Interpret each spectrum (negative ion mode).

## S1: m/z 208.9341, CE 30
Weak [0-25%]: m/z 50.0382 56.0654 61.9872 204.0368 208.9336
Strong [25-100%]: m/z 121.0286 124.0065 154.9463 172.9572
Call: Likely metal adduct ion. Eluted at 19.0 min.

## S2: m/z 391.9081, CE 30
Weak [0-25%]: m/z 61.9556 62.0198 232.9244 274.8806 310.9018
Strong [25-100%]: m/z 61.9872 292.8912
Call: Likely inorganic or metal-containing ion. Eluted at 19.0 min.

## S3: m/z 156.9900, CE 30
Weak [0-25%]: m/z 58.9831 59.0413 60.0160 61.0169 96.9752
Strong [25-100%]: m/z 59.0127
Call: Neutral losses: H3PO4 to 59.0127. The spectrum may be mixed. Eluted at 19.0 min.

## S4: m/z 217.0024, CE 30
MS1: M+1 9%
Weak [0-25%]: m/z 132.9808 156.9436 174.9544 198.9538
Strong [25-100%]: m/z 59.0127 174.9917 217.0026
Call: Neutral losses: C2H2O to 174.9917. Tentative formulas, best first: C4H11O6P2- 0.59. Top candidate: [M-H]- of C4H12O6P2. If C4H11O6P2-: fragment formulas: 174.9917 C2H9O5P2-, 59.0127 C2H3O2-. Eluted at 19.0 min.

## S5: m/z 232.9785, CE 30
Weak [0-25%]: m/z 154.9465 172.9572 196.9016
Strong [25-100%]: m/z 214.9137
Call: Likely inorganic or metal-containing ion. The spectrum may be mixed. Eluted at 19.0 min.

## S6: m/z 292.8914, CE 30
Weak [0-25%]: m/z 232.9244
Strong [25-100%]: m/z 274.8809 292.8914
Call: Likely inorganic or metal-containing ion. A better scan would help confirm this. Eluted at 19.0 min.

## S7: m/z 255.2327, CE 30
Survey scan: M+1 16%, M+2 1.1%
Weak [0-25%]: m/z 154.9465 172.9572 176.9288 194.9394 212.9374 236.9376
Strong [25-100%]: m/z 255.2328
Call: Ion formula probably C16H31O2-. Eluted at 19.0 min.

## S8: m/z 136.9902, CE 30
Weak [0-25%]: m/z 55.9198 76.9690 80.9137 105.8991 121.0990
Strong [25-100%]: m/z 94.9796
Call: Likely formula C3H6O4S ([M-H]-, ion C3H5O4S-). Eluted at 19.0 min.
Annotated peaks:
- 76.9690: CHO2S-
- 94.9796: CH3O3S-

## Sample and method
Source: Mus musculus
Mass spectrometer: Thermo Q Exactive HF-X Orbitrap
Treatment: fed (control)
Material: Liver
Method: HILIC negative mode
Genotype: wild type
Extract: acetonitrile/methanol/water 4/4/2
Run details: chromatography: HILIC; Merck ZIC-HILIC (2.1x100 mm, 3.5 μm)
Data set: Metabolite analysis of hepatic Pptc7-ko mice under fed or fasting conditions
